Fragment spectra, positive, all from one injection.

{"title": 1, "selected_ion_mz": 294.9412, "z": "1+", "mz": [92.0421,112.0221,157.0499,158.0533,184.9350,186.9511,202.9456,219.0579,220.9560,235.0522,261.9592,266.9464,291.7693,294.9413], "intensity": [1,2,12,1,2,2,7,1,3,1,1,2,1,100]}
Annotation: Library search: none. Formula: undetermined. Neutral losses: CO to 266.9464. It comes off at 504 s.

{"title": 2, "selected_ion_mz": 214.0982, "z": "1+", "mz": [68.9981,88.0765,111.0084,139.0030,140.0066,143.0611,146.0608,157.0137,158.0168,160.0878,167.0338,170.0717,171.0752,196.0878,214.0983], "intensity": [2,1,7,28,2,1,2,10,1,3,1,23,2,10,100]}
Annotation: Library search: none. Formula: undetermined. Neutral losses: H2O to 196.0878. Fragments with one fitting formula: 170.0717 C10H8N3+, 160.0878 C9H10N3+. It comes off at 441 s.

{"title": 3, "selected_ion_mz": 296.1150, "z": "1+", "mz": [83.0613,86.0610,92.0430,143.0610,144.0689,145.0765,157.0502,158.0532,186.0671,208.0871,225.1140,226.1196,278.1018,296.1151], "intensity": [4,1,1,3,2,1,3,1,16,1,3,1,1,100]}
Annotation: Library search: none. Formula candidates: C15H14N5O2+ (53% of fragment height). Fragments with one fitting formula: 157.0502 C7H9O4+, 145.0765 C9H9N2+, 143.0610 C9H7N2+. It comes off at 474 s.

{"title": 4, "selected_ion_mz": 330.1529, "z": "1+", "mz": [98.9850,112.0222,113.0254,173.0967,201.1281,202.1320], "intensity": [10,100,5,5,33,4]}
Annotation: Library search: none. Formula candidates: C19H24NO2S+ (59% of fragment height). Top candidate: [M+H]+ of C19H23NO2S. Assuming C19H24NO2S+: peaks explained: 201.1281 C14H17O+, 173.0967 C12H13O+, 112.0222 C5H6NS+. It comes off at 638 s.

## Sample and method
Sample origin: Homo sapiens
Mass spectrometer: Q Exactive
Study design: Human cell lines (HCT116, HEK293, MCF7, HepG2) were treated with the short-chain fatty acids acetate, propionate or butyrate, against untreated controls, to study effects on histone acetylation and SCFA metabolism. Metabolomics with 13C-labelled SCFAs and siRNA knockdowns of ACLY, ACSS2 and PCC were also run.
Sample: material: cultured cells
Dataset: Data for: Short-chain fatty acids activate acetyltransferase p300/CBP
